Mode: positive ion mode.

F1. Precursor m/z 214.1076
• mz[57.0702]=9 (C4H9+)
• mz[81.0699]=6 (C6H9+)
• mz[85.0648]=8 (C5H9O+)
• mz[86.0964]=5 (C5H12N+)
• mz[88.0757]=14 (C4H10NO+)
• mz[95.0855]=8 (C7H11+)
• mz[149.9405]=12
• mz[172.0968]=100 (C8H14NO3+ (C2H2O lost))
• mz[173.1004]=5
• mz[214.1073]=22 (C10H16NO4+ (precursor))
C10H16NO4+; most likely C10H15NO4 as [M+H]+. No structure assigned. Confidence 0.85. RT 1.1 min.

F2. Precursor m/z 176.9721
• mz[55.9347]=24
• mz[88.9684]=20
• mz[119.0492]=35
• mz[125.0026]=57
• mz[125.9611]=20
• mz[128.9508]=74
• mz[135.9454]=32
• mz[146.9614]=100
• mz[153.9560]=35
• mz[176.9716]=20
Reads as inorganic or metal-containing ion. Confidence 0.80. RT 1.1 min.

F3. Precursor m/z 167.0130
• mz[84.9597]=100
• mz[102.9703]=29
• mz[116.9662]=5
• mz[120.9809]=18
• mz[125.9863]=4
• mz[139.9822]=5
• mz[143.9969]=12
Reads as inorganic or metal-containing ion. Confidence 0.80. RT 1.2 min.

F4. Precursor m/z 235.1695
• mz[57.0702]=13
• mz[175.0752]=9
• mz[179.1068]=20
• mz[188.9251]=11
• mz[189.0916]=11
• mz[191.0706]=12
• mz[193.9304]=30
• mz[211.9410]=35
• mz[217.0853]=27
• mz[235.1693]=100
Ion formula C15H23O2+; adduct and structure open. A better scan would help confirm this. RT 1.2 min.

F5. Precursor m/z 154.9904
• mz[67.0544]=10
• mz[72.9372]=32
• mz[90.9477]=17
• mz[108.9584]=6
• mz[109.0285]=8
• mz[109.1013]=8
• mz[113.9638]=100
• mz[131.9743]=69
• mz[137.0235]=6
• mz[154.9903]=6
Reads as inorganic or metal-containing ion. Confidence 0.80. RT 1.2 min.

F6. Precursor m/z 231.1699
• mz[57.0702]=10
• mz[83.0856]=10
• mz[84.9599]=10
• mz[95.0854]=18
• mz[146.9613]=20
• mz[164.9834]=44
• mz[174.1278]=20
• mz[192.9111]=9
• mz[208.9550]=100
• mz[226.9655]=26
Ion formula C11H23N2O3+; adduct and structure open. A better scan would help confirm this. RT 1.2 min.

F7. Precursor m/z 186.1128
• mz[57.0702]=100 (C4H9+)
• mz[81.0700]=83 (C6H9+)
• mz[84.9598]=39
• mz[85.0285]=62 (C4H5O2+)
• mz[102.0550]=91 (C4H8NO2+ (C5H8O lost))
• mz[102.0914]=92 (C5H12NO+ (C4H4O2 lost))
• mz[121.1013]=55
• mz[123.0806]=80 (C8H11O+ (CH5NO2 lost))
• mz[163.9403]=46
• mz[181.9510]=48
Ion formula probably C9H16NO3+. Confidence 0.81. RT 1.2 min.

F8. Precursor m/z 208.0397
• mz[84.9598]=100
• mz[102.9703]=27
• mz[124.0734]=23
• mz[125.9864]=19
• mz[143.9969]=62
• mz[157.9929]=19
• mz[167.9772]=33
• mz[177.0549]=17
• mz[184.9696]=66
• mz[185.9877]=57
Not annotated. RT 1.2 min.

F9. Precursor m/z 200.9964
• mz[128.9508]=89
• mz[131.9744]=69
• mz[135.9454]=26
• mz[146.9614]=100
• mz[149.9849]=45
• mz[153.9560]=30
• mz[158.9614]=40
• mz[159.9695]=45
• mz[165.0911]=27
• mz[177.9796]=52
Reads as inorganic or metal-containing ion. Confidence 0.80. RT 1.2 min.

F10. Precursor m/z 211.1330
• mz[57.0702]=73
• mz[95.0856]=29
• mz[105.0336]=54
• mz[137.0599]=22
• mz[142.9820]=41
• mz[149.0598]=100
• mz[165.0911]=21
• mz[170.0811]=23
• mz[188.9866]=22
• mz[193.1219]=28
Precursor loses H2O to 193.1219, C2H6O to 165.0911. Fragments with one fitting formula: 95.0856 C7H11+, 57.0702 C4H9+. RT 1.2 min.

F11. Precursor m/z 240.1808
• mz[57.0703]=21 (C4H9+)
• mz[81.0700]=20 (C6H9+)
• mz[89.0597]=85 (C4H9O2+)
• mz[95.0857]=27 (C7H11+)
• mz[133.0860]=46
• mz[194.9433]=16
• mz[195.1229]=100 (C8H19O5+ (C2H7N lost))
• mz[198.1125]=53
• mz[199.1162]=15
• mz[217.9592]=17
C10H26NO5+; most likely C10H22O5 as [M+NH4]+. No structure assigned. Confidence 0.73. RT 1.3 min.
Ranked candidates for C10H22O5 [M+NH4]+: 0.19 3,6,9,12-Tetraoxatetradecan-1-ol, CCOCCOCCOCCOCCO | 0.81 other

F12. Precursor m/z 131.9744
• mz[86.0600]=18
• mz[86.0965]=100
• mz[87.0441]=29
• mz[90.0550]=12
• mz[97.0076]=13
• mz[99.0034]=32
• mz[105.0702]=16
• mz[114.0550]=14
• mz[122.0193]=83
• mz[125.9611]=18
Unassigned. RT 1.3 min.

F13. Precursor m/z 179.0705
• mz[58.0654]=23
• mz[91.0543]=15 (C7H7+ (C3H4O3 lost))
• mz[95.0492]=19 (C6H7O+ (C4H4O2 lost))
• mz[105.0700]=21 (C8H9+ (C2H2O3 lost))
• mz[119.0493]=61 (C8H7O+ (C2H4O2 lost))
• mz[133.0649]=31 (C9H9O+ (CH2O2 lost))
• mz[147.0441]=27 (C9H7O2+ (CH4O lost))
• mz[155.9751]=14
• mz[161.0598]=49 (C10H9O2+ (H2O lost))
• mz[179.0714]=100 (C10H11O3+ (precursor))
C10H11O3+; most likely C10H10O3 as [M+H]+. No structure assigned. Confidence 0.85. RT 1.3 min.
Ranked candidates for C10H10O3 [M+H]+: 0.46 Coniferyl aldehyde, COc1cc(C=CC=O)ccc1O | 0.03 methyl 3-phenyloxirane-2-carboxylate, COC(=O)C1OC1c1ccccc1 | 0.51 other

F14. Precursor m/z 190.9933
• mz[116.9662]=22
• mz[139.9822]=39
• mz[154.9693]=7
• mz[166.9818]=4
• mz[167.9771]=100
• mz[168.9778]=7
Reads as inorganic or metal-containing ion. Confidence 0.80. RT 1.3 min.

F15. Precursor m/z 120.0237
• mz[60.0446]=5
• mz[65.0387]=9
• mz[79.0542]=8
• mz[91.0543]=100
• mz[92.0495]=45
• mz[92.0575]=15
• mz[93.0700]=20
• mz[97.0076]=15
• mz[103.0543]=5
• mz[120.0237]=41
Unassigned. RT 1.3 min.

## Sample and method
Mass spectrometer: Q Exactive
Run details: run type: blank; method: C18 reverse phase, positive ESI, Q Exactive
Study: Chemical and Genetic Fungal Diversity
